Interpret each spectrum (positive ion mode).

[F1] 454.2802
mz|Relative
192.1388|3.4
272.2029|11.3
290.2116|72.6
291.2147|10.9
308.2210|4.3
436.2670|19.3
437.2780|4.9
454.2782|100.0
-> Ion C24H40NO7+, likely [M+H]+ of C24H39NO7; structure open. Estimated probability 0.87. Retention time: 4.5 min.
Peak formulas, by exact mass: 454.2782 C24H40NO7+ (precursor); 290.2116 C18H28NO2+ (loss of C6H12O5); 192.1388 C12H18NO+

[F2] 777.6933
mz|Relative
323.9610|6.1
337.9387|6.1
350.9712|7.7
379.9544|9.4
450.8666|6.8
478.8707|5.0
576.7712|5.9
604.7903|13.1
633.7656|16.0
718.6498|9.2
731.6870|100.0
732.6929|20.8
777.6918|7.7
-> Ion formula C47H94NaO6+; adduct and structure open. Retention time: 5.2 min.

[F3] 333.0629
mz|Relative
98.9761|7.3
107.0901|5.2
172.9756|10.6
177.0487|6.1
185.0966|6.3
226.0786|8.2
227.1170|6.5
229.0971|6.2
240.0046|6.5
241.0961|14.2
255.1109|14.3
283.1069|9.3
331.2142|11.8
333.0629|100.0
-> Ion formula C12H14N4NaO4S+; adduct and structure open. This ion alone may not settle the call. Retention time: 4.4 min.

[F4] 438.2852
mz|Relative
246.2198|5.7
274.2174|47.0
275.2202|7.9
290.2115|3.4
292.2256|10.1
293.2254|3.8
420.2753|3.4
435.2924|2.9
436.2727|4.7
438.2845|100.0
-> Ion formula probably C24H40NO6+. Estimated probability 0.57. Retention time: 4.7 min.
Peak formulas, by exact mass: 438.2845 C24H40NO6+ (precursor); 420.2753 C24H38NO5+ (loss of H2O); 290.2115 C18H28NO2+ (loss of C6H12O4); 274.2174 C18H28NO+ (loss of C6H12O5)

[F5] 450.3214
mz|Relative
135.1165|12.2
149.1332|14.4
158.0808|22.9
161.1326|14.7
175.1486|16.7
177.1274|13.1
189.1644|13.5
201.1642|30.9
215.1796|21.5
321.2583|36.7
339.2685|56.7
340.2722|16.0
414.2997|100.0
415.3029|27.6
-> [M+H]+ of C26H43NO5, probably Glycoursodeoxycholic acid, CC(CCC(=O)NCC(=O)O)C1CCC2C3C(O)CC4CC(O)CCC4(C)C3CCC12C. Class: Steroids and steroid derivatives. Estimated probability 0.84. Retention time: 5.8 min.
Chance of each structure for C26H43NO5 [M+H]+: Glycoursodeoxycholic acid, CC(CCC(=O)NCC(=O)O)C1CCC2C3C(O)CC4CC(O)CCC4(C)C3CCC12C (0.84); glycodeoxycholic acid, CC(CCC(=O)NCC(=O)O)C1CCC2C3CCC4CC(O)CCC4(C)C3CC(O)C12C (0.03); something else (0.13)
Peak formulas, by exact mass: 414.2997 C26H40NO3+ (loss of 2 H2O); 339.2685 C24H35O+ (loss of C2H9NO4); 321.2583 C24H33+ (loss of C2H11NO5); 215.1796 C16H23+; 201.1642 C15H21+; 189.1644 C14H21+; 177.1274 C12H17O+; 175.1486 C13H19+; 161.1326 C12H17+; 158.0808 C7H12NO3+ (piece *C(C)CCC(=O)NCC(=O)O); 149.1332 C11H17+; 135.1165 C10H15+

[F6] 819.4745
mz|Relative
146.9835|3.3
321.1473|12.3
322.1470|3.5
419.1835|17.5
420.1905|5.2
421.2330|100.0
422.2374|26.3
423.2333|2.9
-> Ion formula probably C36H78NaO14P2+. Estimated probability 0.82. Retention time: 7.3 min.
Peak formulas, by exact mass: 421.2330 C18H39NaO7P+

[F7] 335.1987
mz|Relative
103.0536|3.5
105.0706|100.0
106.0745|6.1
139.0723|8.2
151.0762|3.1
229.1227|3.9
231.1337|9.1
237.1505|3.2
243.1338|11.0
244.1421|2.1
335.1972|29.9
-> Ion C19H23N6+, likely [M+H]+ of C19H22N6; structure open. This scan alone may not settle the call. Estimated probability 0.81. Retention time: 5.4 min.
Peak formulas, by exact mass: 335.1972 C19H23N6+ (precursor); 105.0706 C8H9+

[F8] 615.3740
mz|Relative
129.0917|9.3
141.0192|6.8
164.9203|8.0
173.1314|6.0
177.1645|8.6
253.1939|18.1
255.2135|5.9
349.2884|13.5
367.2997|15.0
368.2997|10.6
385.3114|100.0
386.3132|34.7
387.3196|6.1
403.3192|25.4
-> Ion formula C32H55O11+; adduct and structure open. This scan alone may not settle the call. Retention time: 5.2 min.

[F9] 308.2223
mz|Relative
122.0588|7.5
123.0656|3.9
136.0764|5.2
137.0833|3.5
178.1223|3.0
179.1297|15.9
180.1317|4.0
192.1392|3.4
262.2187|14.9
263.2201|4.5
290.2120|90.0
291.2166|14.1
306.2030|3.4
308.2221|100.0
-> Ion C18H30NO3+, likely [M+H]+ of C18H29NO3; structure open. This scan alone may not settle the call. Estimated probability 0.92. Retention time: 4.7 min.
Chance of each structure for C18H29NO3 [M+H]+: 1-hydroxy-12-(5-hydroxy-6-methylpyridin-2-yl)dodecan-6-one, Cc1nc(CCCCCCC(=O)CCCCCO)ccc1O (0.05); 12-(4-hydroxyanilino)dodecanoic acid, O=C(O)CCCCCCCCCCCNc1ccc(O)cc1 (0.03); O=C(O)CC1(CN2CC3(CCCCC3)CC2=O)CCCCC1 (0.03); something else (0.89)
Peak formulas, by exact mass: 308.2221 C18H30NO3+ (precursor); 290.2120 C18H28NO2+ (loss of H2O); 136.0764 C8H10NO+ (loss of C10H20O2)

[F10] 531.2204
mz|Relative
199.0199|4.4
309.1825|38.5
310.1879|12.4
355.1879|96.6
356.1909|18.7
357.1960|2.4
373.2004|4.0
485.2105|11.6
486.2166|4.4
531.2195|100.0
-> Ion C26H36NaO10+, likely [M+Na]+ of C26H36O10; structure open. Estimated probability 0.90. Retention time: 6.0 min.
Peak formulas, by exact mass: 531.2195 C26H36NaO10+ (precursor); 355.1879 C20H28NaO4+ (loss of C6H8O6); 309.1825 C19H26NaO2+

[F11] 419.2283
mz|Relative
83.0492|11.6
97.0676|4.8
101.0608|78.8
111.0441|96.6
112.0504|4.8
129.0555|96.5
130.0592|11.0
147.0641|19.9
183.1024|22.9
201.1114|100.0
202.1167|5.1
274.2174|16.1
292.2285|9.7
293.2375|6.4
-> Small ions: 111.0441 C6H7O2+, 83.0492 C5H7O+. Retention time: 5.1 min.

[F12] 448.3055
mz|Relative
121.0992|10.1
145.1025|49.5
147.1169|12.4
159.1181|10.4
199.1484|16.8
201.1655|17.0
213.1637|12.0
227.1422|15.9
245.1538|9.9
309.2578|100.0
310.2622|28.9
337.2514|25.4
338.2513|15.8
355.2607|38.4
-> Ion formula probably C26H42NO5+. This spectrum alone may not be enough to confirm it. Retention time: 5.6 min.

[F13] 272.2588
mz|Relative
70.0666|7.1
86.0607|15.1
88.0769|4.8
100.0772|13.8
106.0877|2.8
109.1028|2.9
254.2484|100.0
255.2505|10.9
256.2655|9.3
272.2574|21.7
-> Ion C16H34NO2+, likely [M+H]+ of C16H33NO2; structure open. This scan alone may not settle the call. Estimated probability 0.80. Retention time: 5.9 min.
Chance of each structure for C16H33NO2 [M+H]+: 2-(Dodecyldimethylammonio)acetate, CCCCCCCCCCCC[N+](C)(C)CC(=O)[O-] (0.40); 4-dodecyl-4-oxidomorpholin-4-ium, CCCCCCCCCCCC[N+]1([O-])CCOCC1 (0.05); something else (0.55)
Peak formulas, by exact mass: 272.2574 C16H34NO2+ (precursor); 254.2484 C16H32NO+ (loss of H2O); 86.0607 C4H8NO+ (loss of C12H26O)

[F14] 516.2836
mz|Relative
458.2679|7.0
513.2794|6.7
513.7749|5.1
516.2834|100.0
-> Ion formula probably C22H46NO10S+. This scan alone may not settle the call. Retention time: 4.4 min.

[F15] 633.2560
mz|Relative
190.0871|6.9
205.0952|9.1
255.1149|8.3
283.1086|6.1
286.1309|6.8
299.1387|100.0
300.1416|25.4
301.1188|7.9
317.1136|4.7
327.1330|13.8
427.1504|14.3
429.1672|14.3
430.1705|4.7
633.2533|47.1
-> Ion formula probably C33H37N4O9+. Estimated probability 0.66. Retention time: 5.8 min.
Peak formulas, by exact mass: 633.2533 C33H37N4O9+ (precursor); 429.1672 C22H25N2O7+; 427.1504 C22H23N2O7+; 327.1330 C15H21NO7+•; 317.1136 C16H17N2O5+; 301.1188 C16H17N2O4+; 299.1387 C17H19N2O3+; 283.1086 C16H15N2O3+; 190.0871 C11H12NO2+

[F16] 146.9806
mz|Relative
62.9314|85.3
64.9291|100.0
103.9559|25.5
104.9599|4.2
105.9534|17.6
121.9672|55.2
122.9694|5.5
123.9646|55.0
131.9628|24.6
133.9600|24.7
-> Likely inorganic or metal-containing ion. Estimated probability 0.80. Retention time: 7.7 min.

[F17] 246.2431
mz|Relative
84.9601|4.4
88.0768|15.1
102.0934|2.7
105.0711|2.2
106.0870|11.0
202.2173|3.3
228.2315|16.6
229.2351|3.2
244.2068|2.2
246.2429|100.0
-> Ion formula C14H32NO2+; adduct and structure open. This scan alone may not settle the call. Retention time: 5.1 min.

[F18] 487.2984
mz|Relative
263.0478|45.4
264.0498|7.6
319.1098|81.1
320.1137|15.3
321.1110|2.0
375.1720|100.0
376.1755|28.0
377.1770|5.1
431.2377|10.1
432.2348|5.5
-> Tentatively CC(C)(C)c1cc2c(c(C(C)(C)C)c1)OP(=O)(O)Oc1c(cc(C(C)(C)C)cc1C(C)(C)C)C2 (C29H43O4P, [M+H]+). Class: Organic phosphoric acids and derivatives. Estimated probability 0.58. Retention time: 8.2 min.
Chance of each structure for C29H43O4P [M+H]+: CC(C)(C)c1cc2c(c(C(C)(C)C)c1)OP(=O)(O)Oc1c(cc(C(C)(C)C)cc1C(C)(C)C)C2 (0.58); something else (0.42)
Peak formulas, by exact mass: 375.1720 C21H28O4P+ (loss of C8H16); 319.1098 C17H20O4P+ (loss of C12H24); 263.0478 C13H12O4P+

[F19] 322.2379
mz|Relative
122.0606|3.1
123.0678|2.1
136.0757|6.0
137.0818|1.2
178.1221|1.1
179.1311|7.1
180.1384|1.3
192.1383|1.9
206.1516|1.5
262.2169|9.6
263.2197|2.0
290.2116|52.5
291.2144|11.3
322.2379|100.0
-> Tentatively methyl 12-(5-hydroxy-6-methyl-2-pyridinyl)dodecanoate, COC(=O)CCCCCCCCCCCc1ccc(O)c(C)n1 or a related isomer (C19H31NO3, [M+H]+). Estimated probability 0.51. Retention time: 5.3 min.
Chance of each structure for C19H31NO3 [M+H]+: methyl 12-(5-hydroxy-6-methyl-2-pyridinyl)dodecanoate, COC(=O)CCCCCCCCCCCc1ccc(O)c(C)n1 (0.27); something else (0.73)
Peak formulas, by exact mass: 322.2379 C19H32NO3+ (precursor); 290.2116 C18H28NO2+ (loss of CH4O); 262.2169 C17H28NO+ (loss of C2H4O2); 179.1311 C11H17NO+•; 136.0757 C8H10NO+ (loss of C11H22O2); 122.0606 C7H8NO+

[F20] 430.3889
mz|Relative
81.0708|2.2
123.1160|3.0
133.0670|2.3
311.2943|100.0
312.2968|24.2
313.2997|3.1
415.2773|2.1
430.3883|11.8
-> Tentatively bis(2-hydroxyethyl)-methyl-(2-octadecanoyloxyethyl)azanium, CCCCCCCCCCCCCCCCCC(=O)OCC[N+](C)(CCO)CCO or a related isomer (C25H52NO4, [M]+). Estimated probability 0.62. Retention time: 8.0 min.
Chance of each structure: bis(2-hydroxyethyl)-methyl-(2-octadecanoyloxyethyl)azanium, CCCCCCCCCCCCCCCCCC(=O)OCC[N+](C)(CCO)CCO as [M]+ (0.62); 2-(2-prop-2-enoxyethoxy)ethyl octadecanoate, C=CCOCCOCCOC(=O)CCCCCCCCCCCCCCCCC as [M+NH4]+ (0.04); 2-[2-[2-(methylamino)ethoxy]ethoxy]ethyl octadecanoate, CCCCCCCCCCCCCCCCCC(=O)OCCOCCOCCNC as [M+H]+ (0.03); something else (0.31)
Peak formulas, by exact mass: 430.3883 C25H52NO4+ (precursor); 311.2943 C20H39O2+ (loss of C5H13NO2)

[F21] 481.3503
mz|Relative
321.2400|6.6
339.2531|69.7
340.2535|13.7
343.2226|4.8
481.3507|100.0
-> Ion formula probably C26H50NaO6+. Estimated probability 0.68. Retention time: 8.2 min.
Peak formulas, by exact mass: 481.3507 C26H50NaO6+ (precursor); 339.2531 C20H35O4+ (loss of C6H15NaO2); 321.2400 C18H34NaO3+ (loss of C8H16O3)

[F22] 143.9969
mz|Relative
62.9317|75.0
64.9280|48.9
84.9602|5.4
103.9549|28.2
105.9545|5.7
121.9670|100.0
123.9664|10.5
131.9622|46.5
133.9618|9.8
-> Likely inorganic or metal-containing ion. Estimated probability 0.80. Retention time: 6.8 min.

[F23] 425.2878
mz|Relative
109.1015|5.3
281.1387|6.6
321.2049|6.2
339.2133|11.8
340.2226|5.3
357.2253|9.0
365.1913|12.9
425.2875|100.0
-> Ion C22H42NaO6+, likely [M+Na]+ of C22H42O6; structure open. Retention time: 8.1 min.

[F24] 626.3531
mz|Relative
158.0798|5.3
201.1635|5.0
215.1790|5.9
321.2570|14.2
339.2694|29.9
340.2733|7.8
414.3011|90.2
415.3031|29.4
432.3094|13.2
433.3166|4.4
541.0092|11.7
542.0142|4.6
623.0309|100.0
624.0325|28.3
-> Ion C32H52NO11+, likely [M+H]+ of C32H51NO11; structure open. Retention time: 5.3 min.

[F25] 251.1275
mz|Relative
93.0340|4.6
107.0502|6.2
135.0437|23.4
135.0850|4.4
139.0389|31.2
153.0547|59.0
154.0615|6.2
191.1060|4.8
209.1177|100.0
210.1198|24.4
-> Ion C14H19O4+, likely [M+H]+ of C14H18O4; structure open. Estimated probability 0.79. Retention time: 6.0 min.
Peak formulas, by exact mass: 209.1177 C12H17O3+ (loss of C2H2O); 191.1060 C12H15O2+ (loss of C2H4O2); 153.0547 C8H9O3+ (loss of C6H10O); 139.0389 C7H7O3+ (loss of C7H12O); 135.0437 C8H7O2+ (loss of C6H12O2); 107.0502 C7H7O+ (loss of C7H12O3); 93.0340 C6H5O+ (loss of C8H14O3)

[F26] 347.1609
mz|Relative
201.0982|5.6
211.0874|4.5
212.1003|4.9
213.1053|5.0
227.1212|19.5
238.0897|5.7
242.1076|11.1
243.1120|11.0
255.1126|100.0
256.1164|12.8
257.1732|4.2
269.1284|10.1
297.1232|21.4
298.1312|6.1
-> Ion C18H23N2O5+, likely [M+H]+ of C18H22N2O5; structure open. This scan alone may not settle the call. Estimated probability 0.88. Retention time: 4.6 min.
Peak formulas, by exact mass: 297.1232 C17H17N2O3+ (loss of CH6O2); 269.1284 C16H17N2O2+ (loss of C2H6O3); 255.1126 C15H15N2O2+ (loss of C3H8O3); 211.0874 C13H11N2O+ (loss of C5H12O4)

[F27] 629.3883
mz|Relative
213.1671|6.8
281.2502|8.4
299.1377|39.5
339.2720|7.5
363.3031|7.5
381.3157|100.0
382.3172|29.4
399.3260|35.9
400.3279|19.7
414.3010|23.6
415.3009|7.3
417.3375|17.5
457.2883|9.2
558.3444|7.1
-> Ion formula C33H57O11+; adduct and structure open. This scan alone may not settle the call. Some main peaks are unassigned, so the spectrum may be mixed. Retention time: 5.4 min.

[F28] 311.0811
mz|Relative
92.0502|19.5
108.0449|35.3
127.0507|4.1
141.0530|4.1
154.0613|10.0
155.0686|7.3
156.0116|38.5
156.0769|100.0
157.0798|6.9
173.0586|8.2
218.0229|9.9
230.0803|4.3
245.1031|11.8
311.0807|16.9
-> [M+H]+ of C12H14N4O4S, probably Sulfadimethoxine, COc1cc(NS(=O)(=O)c2ccc(N)cc2)nc(OC)n1. Class: Benzene and substituted derivatives. Estimated probability 0.79. Retention time: 4.4 min.
Chance of each structure for C12H14N4O4S [M+H]+: Sulfadimethoxine, COc1cc(NS(=O)(=O)c2ccc(N)cc2)nc(OC)n1 (0.79); sulphamoprine, COc1cc(OC)nc(NS(=O)(=O)c2ccc(N)cc2)n1 (0.09); Sulfadoxine, COc1ncnc(NS(=O)(=O)c2ccc(N)cc2)c1OC (0.05); something else (0.07)
Peak formulas, by exact mass: 311.0807 C12H15N4O4S+ (precursor); 245.1031 C12H13N4O2+ (loss of H2O2S); 218.0229 C6H8N3O4S+ (piece *S(=O)(=O)Nc1cc(OC)nc(OC)n1); 156.0769 C6H10N3O2+ (piece *Nc1cc(OC)nc(OC)n1); 156.0116 C6H6NO2S+ (piece *S(=O)(=O)c1ccc(N)cc1); 154.0613 C6H8N3O2+ (piece *Nc1cc(OC)nc(OC)n1); 127.0507 C5H7N2O2+ (loss of C7H8N2O2S); 108.0449 C6H6NO+; 92.0502 C6H6N+ (piece *c1ccc(N)cc1)

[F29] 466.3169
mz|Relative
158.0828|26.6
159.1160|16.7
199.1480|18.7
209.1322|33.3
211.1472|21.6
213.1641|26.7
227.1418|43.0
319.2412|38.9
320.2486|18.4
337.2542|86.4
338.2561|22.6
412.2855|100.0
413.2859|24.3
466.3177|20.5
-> Tentatively glycocholic acid, CC(CCC(=O)NCC(=O)O)C1CCC2C3C(O)CC4CC(O)CCC4(C)C3CC(O)C12C (C26H43NO6, [M+H]+). Class: Steroids and steroid derivatives. This scan alone may not settle the call. Estimated probability 0.68. Retention time: 5.3 min.
Chance of each structure for C26H43NO6 [M+H]+: glycocholic acid, CC(CCC(=O)NCC(=O)O)C1CCC2C3C(O)CC4CC(O)CCC4(C)C3CC(O)C12C (0.68); CC(CCC(=O)NCC(=O)O)C1CCC2C3(O)CCC4CC(O)CCC4(C)C3CC(O)C12C (0.05); something else (0.27)
Peak formulas, by exact mass: 466.3177 C26H44NO6+ (precursor); 412.2855 C26H38NO3+ (loss of 3 H2O); 337.2542 C24H33O+ (loss of C2H11NO5); 213.1641 C16H21+; 209.1322 C16H17+; 199.1480 C15H19+

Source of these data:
Source: Homo sapiens
MS platform: maXis
Preparation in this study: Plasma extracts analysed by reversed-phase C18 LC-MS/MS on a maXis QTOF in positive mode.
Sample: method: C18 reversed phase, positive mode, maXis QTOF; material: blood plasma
Dataset: ONR - Human-Plasma - QTOF
